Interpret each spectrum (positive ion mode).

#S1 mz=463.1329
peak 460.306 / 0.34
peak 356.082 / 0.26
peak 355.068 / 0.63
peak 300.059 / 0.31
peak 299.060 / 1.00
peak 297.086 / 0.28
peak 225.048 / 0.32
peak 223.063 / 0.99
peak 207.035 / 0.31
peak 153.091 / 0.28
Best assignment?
Low-mass fragments fit 153.091 C9H13O2+. Retention 6.6 min.

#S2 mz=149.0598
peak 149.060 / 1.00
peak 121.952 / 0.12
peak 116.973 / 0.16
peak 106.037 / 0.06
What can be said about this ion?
Ion formula probably C9H9O2+. Retention 6.6 min.

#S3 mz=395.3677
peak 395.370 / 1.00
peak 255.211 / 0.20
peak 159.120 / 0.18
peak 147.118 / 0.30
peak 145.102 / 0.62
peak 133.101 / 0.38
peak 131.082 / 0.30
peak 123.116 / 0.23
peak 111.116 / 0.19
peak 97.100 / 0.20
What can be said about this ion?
Low-mass fragments fit 133.101 C10H13+. Retention 6.6 min.

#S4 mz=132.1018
peak 132.102 / 0.06 C6H14NO2+ precursor
peak 126.966 / 0.03
peak 121.977 / 0.07
peak 118.965 / 0.06
peak 115.966 / 0.12
peak 107.012 / 0.05
peak 88.010 / 0.06
peak 87.099 / 0.11
peak 86.097 / 1.00 C5H12N+
peak 86.077 / 0.05
What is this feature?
[M+H]+ of C6H13NO2; a weak lead is Leucine, CC(C)CC(N)C(=O)O or something close to it. Class: Carboxylic acids and derivatives. (p = 0.51). Retention 6.6 min.
Chance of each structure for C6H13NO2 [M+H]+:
- Leucine, CC(C)CC(N)C(=O)O (0.51)
- Isoleucine, CCC(C)C(N)C(=O)O (0.07)
- other (0.42)

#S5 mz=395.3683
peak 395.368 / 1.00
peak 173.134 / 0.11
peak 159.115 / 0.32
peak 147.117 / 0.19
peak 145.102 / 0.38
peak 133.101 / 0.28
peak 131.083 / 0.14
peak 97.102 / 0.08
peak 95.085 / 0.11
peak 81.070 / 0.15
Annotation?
Composition C29H47+; not identified further. A better scan would help confirm this. Retention 6.6 min.

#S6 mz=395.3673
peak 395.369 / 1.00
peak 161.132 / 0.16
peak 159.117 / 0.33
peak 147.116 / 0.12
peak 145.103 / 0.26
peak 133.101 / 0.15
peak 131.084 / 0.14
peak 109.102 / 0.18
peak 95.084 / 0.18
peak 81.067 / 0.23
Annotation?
Ion formula probably C29H47+. Retention 6.7 min.

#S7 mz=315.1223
peak 296.310 / 0.05
peak 287.119 / 0.05
peak 267.058 / 0.05
peak 199.105 / 0.05
peak 169.083 / 0.07
peak 159.004 / 0.05
peak 150.059 / 0.10
peak 149.060 / 1.00 C9H9O2+
peak 105.032 / 0.16
peak 95.050 / 0.05 C6H7O+
Annotation?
[M+H]+ of C18H18O5; best candidate, uncertain: Diethylene glycol dibenzoate, O=C(OCCOCCOC(=O)c1ccccc1)c1ccccc1. A better scan would help confirm this. (p = 0.53). Retention 6.7 min.
Chance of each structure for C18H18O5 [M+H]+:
- Diethylene glycol dibenzoate, O=C(OCCOCCOC(=O)c1ccccc1)c1ccccc1 (0.53)
- other (0.47)

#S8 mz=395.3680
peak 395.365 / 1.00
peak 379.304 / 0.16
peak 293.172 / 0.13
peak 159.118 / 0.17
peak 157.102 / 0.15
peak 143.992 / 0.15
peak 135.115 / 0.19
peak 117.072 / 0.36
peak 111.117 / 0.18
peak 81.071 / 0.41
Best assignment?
Ion formula probably C29H47+. A better scan would help confirm this. Retention 6.7 min.

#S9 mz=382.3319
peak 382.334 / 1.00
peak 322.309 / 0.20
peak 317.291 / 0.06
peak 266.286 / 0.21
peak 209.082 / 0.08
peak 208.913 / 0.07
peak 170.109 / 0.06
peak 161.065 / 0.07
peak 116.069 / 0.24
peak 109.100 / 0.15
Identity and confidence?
C23H44NO3+; most likely C23H43NO3 as [M+H]+. No structure assigned. Retention 6.7 min.

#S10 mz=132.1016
peak 132.098 / 0.30
peak 115.965 / 0.23
peak 107.951 / 0.11
peak 106.014 / 0.36
peak 101.010 / 0.12
peak 87.867 / 0.12
peak 86.096 / 1.00 C5H12N+
Which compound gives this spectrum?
[M+H]+ of C6H13NO2; a weak lead is Leucine, CC(C)CC(N)C(=O)O or something close to it. Class: Carboxylic acids and derivatives. (p = 0.50). Retention 6.7 min.
Chance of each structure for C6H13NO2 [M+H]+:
- Leucine, CC(C)CC(N)C(=O)O (0.50)
- Isoleucine, CCC(C)C(N)C(=O)O (0.07)
- other (0.43)

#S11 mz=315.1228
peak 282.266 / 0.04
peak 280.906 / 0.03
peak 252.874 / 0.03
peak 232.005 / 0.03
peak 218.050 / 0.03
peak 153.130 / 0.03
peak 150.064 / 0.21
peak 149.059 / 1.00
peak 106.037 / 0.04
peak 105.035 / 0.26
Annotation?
Composition C18H19O5+; not identified further. A better scan would help confirm this. Retention 6.7 min.

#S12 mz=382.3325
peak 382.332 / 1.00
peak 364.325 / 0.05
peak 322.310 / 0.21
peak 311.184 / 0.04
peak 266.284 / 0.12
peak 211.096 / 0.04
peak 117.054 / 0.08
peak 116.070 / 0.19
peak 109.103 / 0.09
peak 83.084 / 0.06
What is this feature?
Ion formula probably C23H44NO3+. Retention 6.7 min.

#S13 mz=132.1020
peak 132.101 / 0.16 C6H14NO2+ precursor
peak 119.959 / 0.05
peak 115.968 / 0.14
peak 110.016 / 0.07
peak 103.946 / 0.06
peak 98.005 / 0.07
peak 87.100 / 0.05
peak 87.043 / 0.04
peak 86.096 / 1.00 C5H12N+
peak 85.992 / 0.07
What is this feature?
[M+H]+ of C6H13NO2; a weak lead is Leucine, CC(C)CC(N)C(=O)O or something close to it. Class: Carboxylic acids and derivatives. (p = 0.51). Retention 6.7 min.
Chance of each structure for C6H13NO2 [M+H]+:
- Leucine, CC(C)CC(N)C(=O)O (0.51)
- Isoleucine, CCC(C)C(N)C(=O)O (0.07)
- other (0.42)

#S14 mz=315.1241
peak 287.036 / 0.06
peak 232.874 / 0.06
peak 150.066 / 0.10
peak 149.060 / 1.00 C9H9O2+ (piece *CCOC(=O)c1ccccc1)
peak 145.104 / 0.06
peak 128.982 / 0.06 C4HO5+
peak 111.063 / 0.06
peak 107.059 / 0.08
peak 105.033 / 0.60 C7H5O+ benzoyl
peak 97.941 / 0.07
Which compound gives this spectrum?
Likely Diethylene glycol dibenzoate, O=C(OCCOCCOC(=O)c1ccccc1)c1ccccc1 (C18H18O5, [M+H]+). A better scan would help confirm this. (p = 0.76). Retention 6.7 min.
Chance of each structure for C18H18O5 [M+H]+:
- Diethylene glycol dibenzoate, O=C(OCCOCCOC(=O)c1ccccc1)c1ccccc1 (0.76)
- other (0.24)

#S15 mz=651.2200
peak 649.532 / 0.04
peak 649.351 / 0.07
peak 648.432 / 0.06
peak 647.489 / 0.07
peak 647.432 / 0.05
peak 625.197 / 0.04
peak 386.190 / 0.04
peak 338.112 / 0.18
peak 337.107 / 1.00 C20H17O5+
peak 217.024 / 0.05
What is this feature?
Ion formula probably C36H36NaO10+. (p = 0.58). Retention 6.7 min.

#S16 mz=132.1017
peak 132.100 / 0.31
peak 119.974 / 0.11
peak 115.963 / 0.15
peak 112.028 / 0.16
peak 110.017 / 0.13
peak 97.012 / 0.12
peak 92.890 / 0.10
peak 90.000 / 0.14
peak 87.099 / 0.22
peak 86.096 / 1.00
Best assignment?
Composition C6H14NO2+; not identified further. A better scan would help confirm this. Retention 6.7 min.

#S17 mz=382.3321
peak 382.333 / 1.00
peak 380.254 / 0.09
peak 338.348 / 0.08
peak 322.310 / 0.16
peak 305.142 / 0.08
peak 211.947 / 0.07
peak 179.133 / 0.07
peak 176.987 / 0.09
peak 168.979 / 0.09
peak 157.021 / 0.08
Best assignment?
Ion formula probably C23H44NO3+. Retention 6.7 min.

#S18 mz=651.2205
peak 649.477 / 0.09
peak 648.458 / 0.09
peak 647.476 / 0.13
peak 546.343 / 0.04
peak 429.682 / 0.04
peak 338.108 / 0.23
peak 337.106 / 1.00 C20H17O5+
peak 299.146 / 0.04
peak 165.100 / 0.04
peak 161.133 / 0.04
What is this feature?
Ion formula probably C36H36NaO10+. (p = 0.57). Retention 6.7 min.

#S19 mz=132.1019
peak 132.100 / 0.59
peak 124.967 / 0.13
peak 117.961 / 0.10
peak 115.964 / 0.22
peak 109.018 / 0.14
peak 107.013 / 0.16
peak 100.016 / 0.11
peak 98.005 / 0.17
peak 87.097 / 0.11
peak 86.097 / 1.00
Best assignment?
Neutral losses: CH2O2 to 86.097. Low-mass fragments fit 86.097 C5H12N+. Often a marker: 86.097 (leucine or isoleucine immonium); isomers are possible. Tentative formulas, best first: C6H14NO2+ (23% of fragment height). Retention 6.7 min.

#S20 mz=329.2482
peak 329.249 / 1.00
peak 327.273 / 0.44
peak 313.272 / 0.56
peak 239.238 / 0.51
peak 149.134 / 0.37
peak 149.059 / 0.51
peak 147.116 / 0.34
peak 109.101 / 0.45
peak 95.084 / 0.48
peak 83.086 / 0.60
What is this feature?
Ion formula probably C22H33O2+. Retention 6.8 min.

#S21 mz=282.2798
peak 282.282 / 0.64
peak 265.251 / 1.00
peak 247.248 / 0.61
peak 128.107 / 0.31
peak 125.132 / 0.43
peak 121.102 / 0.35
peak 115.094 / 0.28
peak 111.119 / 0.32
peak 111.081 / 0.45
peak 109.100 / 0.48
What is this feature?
Low-mass fragments fit 128.107 C7H14NO+, 125.132 C9H17+. Retention 6.8 min.

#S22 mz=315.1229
peak 283.169 / 0.04
peak 282.155 / 0.04
peak 247.021 / 0.04
peak 179.107 / 0.04
peak 155.111 / 0.04
peak 150.066 / 0.10
peak 149.061 / 1.00 C9H9O2+
peak 119.086 / 0.04
peak 106.037 / 0.06
peak 105.034 / 0.36 C7H5O+
Best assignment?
[M+H]+ of C18H18O5; a weak lead is Diethylene glycol dibenzoate, O=C(OCCOCCOC(=O)c1ccccc1)c1ccccc1 or something close to it. A better scan would help confirm this. (p = 0.69). Retention 6.8 min.
Chance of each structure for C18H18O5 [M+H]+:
- Diethylene glycol dibenzoate, O=C(OCCOCCOC(=O)c1ccccc1)c1ccccc1 (0.39)
- other (0.61)

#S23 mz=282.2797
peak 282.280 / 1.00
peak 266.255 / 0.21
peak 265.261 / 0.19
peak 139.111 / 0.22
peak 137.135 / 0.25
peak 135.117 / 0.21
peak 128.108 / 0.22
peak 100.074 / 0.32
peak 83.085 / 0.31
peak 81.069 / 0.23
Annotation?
Composition C18H36NO+; not identified further. Retention 6.8 min.

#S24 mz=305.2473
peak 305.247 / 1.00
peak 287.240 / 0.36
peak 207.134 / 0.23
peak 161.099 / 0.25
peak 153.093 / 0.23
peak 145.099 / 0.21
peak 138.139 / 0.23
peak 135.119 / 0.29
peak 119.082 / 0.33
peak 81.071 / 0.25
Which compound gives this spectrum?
Composition C20H33O2+; not identified further. A better scan would help confirm this. Some main peaks are unassigned, so the spectrum may be mixed. Retention 6.8 min.

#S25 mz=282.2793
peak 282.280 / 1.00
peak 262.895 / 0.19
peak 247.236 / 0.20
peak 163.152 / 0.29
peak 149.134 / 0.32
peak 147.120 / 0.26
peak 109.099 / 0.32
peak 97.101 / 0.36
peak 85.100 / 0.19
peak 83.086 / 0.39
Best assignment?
Tentatively the lipid FA 18:1 amide (C18H35NO, [M+H]+). Some main peaks are unassigned, so the spectrum may be mixed. Retention 6.8 min.

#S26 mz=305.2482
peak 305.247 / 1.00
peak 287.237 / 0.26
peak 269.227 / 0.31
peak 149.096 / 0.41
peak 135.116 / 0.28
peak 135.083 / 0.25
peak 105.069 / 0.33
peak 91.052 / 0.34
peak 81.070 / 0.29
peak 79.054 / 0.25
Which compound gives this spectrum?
Composition C20H33O2+; not identified further. Retention 6.8 min.

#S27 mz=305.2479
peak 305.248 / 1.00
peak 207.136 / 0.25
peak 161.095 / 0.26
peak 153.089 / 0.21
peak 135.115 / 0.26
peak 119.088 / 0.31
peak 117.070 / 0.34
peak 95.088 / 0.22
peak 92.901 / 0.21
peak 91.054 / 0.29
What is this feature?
Composition C20H33O2+; not identified further. Some main peaks are unassigned, so the spectrum may be mixed. Retention 6.9 min.

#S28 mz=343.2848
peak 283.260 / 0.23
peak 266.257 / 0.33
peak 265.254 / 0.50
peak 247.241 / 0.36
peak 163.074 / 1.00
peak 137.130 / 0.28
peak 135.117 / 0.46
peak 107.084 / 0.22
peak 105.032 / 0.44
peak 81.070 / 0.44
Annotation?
Composition C20H39O4+; not identified further. Retention 6.9 min.

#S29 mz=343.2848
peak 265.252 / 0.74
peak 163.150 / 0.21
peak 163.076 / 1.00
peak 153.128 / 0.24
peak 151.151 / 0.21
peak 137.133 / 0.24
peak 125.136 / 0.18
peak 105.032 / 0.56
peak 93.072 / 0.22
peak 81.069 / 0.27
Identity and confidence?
C20H39O4+; most likely C20H38O4 as [M+H]+. No structure assigned. Retention 6.9 min.

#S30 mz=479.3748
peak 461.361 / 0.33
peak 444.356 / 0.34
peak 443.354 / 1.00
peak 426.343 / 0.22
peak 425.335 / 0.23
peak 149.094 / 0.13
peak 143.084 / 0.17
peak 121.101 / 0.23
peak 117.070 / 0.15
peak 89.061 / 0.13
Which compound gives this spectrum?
Composition C29H51O5+; not identified further. A better scan would help confirm this. Retention 6.9 min.

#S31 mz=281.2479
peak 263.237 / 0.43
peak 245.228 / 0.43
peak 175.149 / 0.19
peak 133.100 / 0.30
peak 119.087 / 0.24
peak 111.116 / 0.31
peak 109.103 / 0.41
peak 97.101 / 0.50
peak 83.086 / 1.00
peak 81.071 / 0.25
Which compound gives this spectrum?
Composition C18H33O2+; not identified further. Retention 6.9 min.

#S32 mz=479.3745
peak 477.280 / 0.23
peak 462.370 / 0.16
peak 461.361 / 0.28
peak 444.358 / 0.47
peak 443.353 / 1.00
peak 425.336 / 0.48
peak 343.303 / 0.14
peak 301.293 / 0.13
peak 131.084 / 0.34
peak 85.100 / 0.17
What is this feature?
Ion formula probably C29H51O5+. Retention 6.9 min.

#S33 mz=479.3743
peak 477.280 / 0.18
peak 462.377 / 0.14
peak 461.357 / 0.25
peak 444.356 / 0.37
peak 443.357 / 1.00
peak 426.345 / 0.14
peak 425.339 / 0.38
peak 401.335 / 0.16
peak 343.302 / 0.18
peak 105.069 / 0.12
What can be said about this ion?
Composition C29H51O5+; not identified further. A better scan would help confirm this. Retention 6.9 min.

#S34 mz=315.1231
peak 276.134 / 0.05
peak 222.030 / 0.04
peak 185.996 / 0.04
peak 174.856 / 0.04
peak 173.100 / 0.05
peak 150.064 / 0.13
peak 149.060 / 1.00 C9H9O2+
peak 137.965 / 0.05
peak 123.094 / 0.04
peak 105.034 / 0.21 C7H5O+
What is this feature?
[M+H]+ of C18H18O5; a weak lead is Diethylene glycol dibenzoate, O=C(OCCOCCOC(=O)c1ccccc1)c1ccccc1 or something close to it. A better scan would help confirm this. (p = 0.69). Retention 7.0 min.
Chance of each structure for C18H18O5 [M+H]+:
- Diethylene glycol dibenzoate, O=C(OCCOCCOC(=O)c1ccccc1)c1ccccc1 (0.46)
- other (0.54)

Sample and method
Organism or sample type: Homo sapiens
Mass spectrometer: maXis
Study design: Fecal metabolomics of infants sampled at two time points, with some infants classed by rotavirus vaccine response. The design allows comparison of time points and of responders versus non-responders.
Recent antibiotic use: <1 month
Material: stool
Extract: ethanol extraction
Project: CMI - UVA Fecal Metabolomics 10.11.2018
MassIVE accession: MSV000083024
